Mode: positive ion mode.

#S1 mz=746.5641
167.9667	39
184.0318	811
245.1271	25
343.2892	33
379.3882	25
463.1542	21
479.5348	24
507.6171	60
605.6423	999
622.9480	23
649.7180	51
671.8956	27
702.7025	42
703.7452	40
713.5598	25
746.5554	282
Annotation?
Ion formula probably C41H81NO8P+. A better scan would help confirm this. RT 3480 s.

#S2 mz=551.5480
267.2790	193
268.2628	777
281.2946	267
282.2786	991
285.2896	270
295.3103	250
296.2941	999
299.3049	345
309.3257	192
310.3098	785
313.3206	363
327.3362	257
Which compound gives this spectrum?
[M+H]+ of C35H70N2O2; a weak lead is N-[2-(hexadecanoylamino)ethyl]heptadecanamide, CCCCCCCCCCCCCCCCC(=O)NCCNC(=O)CCCCCCCCCCCCCCC or something close to it. Class: Fatty Acyls. (p = 0.57). RT 3482 s.
Candidates for C35H70N2O2 [M+H]+, with the chance of each: N-[2-(hexadecanoylamino)ethyl]heptadecanamide, CCCCCCCCCCCCCCCCC(=O)NCCNC(=O)CCCCCCCCCCCCCCC 0.57; N-[3-(hexadecanoylamino)propyl]hexadecanamide, CCCCCCCCCCCCCCCC(=O)NCCCNC(=O)CCCCCCCCCCCCCCC 0.08; other 0.35
Annotated peaks: 327.3362: C20H43N2O+; 313.3206: C19H41N2O+; 310.3098: C20H40NO+; 309.3257: C20H41N2+; 299.3049: C18H39N2O+; 296.2941: C19H38NO+; 295.3103: C19H39N2+; 285.2896: C17H37N2O+; 282.2786: C18H36NO+; 281.2946: C18H37N2+; 268.2628: C17H34NO+; 267.2790: C17H35N2+

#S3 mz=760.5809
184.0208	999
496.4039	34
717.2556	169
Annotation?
Composition C42H83NO8P+; not identified further. RT 3483 s.

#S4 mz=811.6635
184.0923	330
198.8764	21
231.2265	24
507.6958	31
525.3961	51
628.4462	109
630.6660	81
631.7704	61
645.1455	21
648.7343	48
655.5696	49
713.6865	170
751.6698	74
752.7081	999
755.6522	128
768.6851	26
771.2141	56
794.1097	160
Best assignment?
Ion formula probably C45H93N2NaO6P+. A better scan would help confirm this. Some main peaks are unassigned, so the spectrum may be mixed. RT 3485 s.

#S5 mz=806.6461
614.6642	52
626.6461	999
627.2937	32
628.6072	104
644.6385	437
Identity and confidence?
Ion formula probably C48H88NO8+. RT 3486 s.

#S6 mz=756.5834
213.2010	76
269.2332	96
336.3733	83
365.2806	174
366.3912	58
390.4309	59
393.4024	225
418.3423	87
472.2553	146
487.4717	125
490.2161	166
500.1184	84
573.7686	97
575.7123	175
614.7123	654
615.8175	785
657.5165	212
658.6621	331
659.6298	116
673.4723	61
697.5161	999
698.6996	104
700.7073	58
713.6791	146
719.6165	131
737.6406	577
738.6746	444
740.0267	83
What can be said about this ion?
Ion formula probably C43H83NO7P+. A better scan would help confirm this. Some main peaks are unassigned, so the spectrum may be mixed. RT 3491 s.

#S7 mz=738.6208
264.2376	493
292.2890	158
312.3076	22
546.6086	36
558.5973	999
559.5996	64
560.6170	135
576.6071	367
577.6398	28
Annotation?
Tentatively the lipid HexCer 38:1;O2 (C44H85NO8, [M+H-H2O]+). (p = 0.59). RT 3493 s.
Annotated peaks: 576.6071: C39H78NO+; 558.5973: C39H76N+

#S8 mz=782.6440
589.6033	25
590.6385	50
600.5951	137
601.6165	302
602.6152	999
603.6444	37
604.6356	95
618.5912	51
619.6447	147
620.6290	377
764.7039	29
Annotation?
Ion formula probably C46H88NO8+. A better scan would help confirm this. RT 3494 s.

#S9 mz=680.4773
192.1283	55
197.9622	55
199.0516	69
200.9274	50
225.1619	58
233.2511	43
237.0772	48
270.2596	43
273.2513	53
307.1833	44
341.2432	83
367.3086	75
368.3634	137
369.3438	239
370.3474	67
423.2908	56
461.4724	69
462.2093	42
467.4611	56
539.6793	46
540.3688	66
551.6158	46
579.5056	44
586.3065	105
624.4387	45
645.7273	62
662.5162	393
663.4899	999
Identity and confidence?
Ion formula probably C42H67NO4P+. This ion alone may not settle the call. Some main peaks are unassigned, so the spectrum may be mixed. RT 3496 s.

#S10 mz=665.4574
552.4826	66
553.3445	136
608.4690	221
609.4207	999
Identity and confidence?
Tentatively Tris(2,4-di-tert-butylphenyl)phosphate, CC(C)(C)c1ccc(OP(=O)(Oc2ccc(C(C)(C)C)cc2C(C)(C)C)Oc2ccc(C(C)(C)C)cc2C(C)(C)C)c(C(C)(C)C)c1 (C42H63O4P, [M+H]+). The selected precursor is its M+2 isotope peak. (p = 0.67). RT 3497 s.

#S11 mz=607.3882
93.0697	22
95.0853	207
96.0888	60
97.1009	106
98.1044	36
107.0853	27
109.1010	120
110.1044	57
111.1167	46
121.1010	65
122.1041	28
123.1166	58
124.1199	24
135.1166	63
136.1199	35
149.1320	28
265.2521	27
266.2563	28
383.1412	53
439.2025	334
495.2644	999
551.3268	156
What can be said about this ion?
C38H56O4P+; most likely C38H55O4P as [M+H]+. No structure assigned. (p = 0.80). RT 3500 s.
Candidates for C38H55O4P [M+H]+, with the chance of each: CC(C)(C)c1ccc(OP(=O)(Oc2ccc(C(C)(C)C)cc2C(C)(C)C)Oc2ccc(C(C)(C)C)cc2C(C)(C)C)cc1 (in silico) 0.15; (2-tert-butylphenyl) bis(2,4-ditert-butylphenyl) phosphate, CC(C)(C)c1ccc(OP(=O)(Oc2ccccc2C(C)(C)C)Oc2ccc(C(C)(C)C)cc2C(C)(C)C)c(C(C)(C)C)c1 0.06; other 0.79
Annotated peaks: 551.3268: C34H48O4P+; 495.2644: C30H40O4P+; 439.2025: C26H32O4P+; 383.1412: C22H24O4P+; 135.1166: C10H15+; 123.1166: C9H15+; 121.1010: C9H13+; 111.1167: C8H15+; 109.1010: C8H13+; 97.1009: C7H13+; 95.0853: C7H11+

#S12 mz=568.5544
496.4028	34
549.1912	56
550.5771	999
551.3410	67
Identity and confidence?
Ion formula probably C36H72NO3+. The selected precursor is its M+2 isotope peak. RT 3507 s.

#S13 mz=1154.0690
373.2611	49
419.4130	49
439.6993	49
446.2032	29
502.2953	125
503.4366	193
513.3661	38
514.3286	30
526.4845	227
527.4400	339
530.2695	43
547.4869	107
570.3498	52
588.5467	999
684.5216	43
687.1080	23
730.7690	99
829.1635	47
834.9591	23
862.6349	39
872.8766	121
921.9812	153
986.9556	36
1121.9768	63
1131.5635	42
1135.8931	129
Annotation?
Ion formula probably C72H142N2NaO6+. This ion alone may not settle the call. Some main peaks are unassigned, so the spectrum may be mixed. RT 3509 s.

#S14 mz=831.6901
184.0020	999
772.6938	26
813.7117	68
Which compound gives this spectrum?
Ion formula probably C47H96N2O7P+. A better scan would help confirm this. RT 3511 s.

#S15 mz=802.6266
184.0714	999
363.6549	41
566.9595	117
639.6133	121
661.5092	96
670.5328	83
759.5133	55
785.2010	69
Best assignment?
Ion formula probably C45H89NO8P+. RT 3511 s.

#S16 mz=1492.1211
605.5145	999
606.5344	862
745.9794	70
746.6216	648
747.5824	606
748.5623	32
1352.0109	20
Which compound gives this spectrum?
Ion formula probably C82H161N2O16P2+. This ion alone may not settle the call. Some main peaks are unassigned, so the spectrum may be mixed. RT 3514 s.

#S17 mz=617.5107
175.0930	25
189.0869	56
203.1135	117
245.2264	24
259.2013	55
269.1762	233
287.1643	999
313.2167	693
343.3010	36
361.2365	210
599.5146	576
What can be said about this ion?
Ion formula probably C39H69O5+. (p = 0.75). RT 3517 s.
Annotated peaks: 361.2365: C22H33O4+; 313.2167: C21H29O2+; 287.1643: C18H23O3+

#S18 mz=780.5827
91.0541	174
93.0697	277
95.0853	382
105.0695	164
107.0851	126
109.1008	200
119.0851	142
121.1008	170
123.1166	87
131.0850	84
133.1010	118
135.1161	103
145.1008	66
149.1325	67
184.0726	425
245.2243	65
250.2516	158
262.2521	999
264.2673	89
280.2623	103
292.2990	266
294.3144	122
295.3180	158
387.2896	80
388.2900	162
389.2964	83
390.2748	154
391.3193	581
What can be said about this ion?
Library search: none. No formula scored well. Low-mass fragments fit 149.1325 C11H17+, 145.1008 C11H13+, 135.1161 C10H15+, 133.1010 C10H13+, 131.0850 C10H11+, 123.1166 C9H15+, 121.1008 C9H13+, 119.0851 C9H11+, 109.1008 C8H13+, 107.0851 C8H11+, 105.0695 C8H9+, 95.0853 C7H11+, 93.0697 C7H9+, 91.0541 C7H7+. Often a marker: 91.0541 (benzyl or tropylium); isomers are possible. RT 3517 s.

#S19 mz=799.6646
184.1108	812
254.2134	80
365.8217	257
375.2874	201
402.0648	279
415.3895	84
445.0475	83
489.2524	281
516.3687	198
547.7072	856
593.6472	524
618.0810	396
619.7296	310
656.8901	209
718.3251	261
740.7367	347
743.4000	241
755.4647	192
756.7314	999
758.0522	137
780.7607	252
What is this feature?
Ion formula probably C46H92N2O6P+. A better scan would help confirm this. RT 3518 s.

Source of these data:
Organism: Mus musculus
Acquired on: LTQ Orbitrap Velos
Preparation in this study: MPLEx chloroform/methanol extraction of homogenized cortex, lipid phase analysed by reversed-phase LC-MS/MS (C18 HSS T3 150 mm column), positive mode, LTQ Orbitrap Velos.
Extract: MPLEx chloroform/methanol, lipid phase
Strain: C57BL/6J
Method: LC-MS/MS lipidomics, positive mode, C18 150 mm
Time: 6 days
Material: brain cortex
Treatment: West Nile virus E218A mutant
Project: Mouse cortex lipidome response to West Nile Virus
Tags: omics, lipidomics, WNV
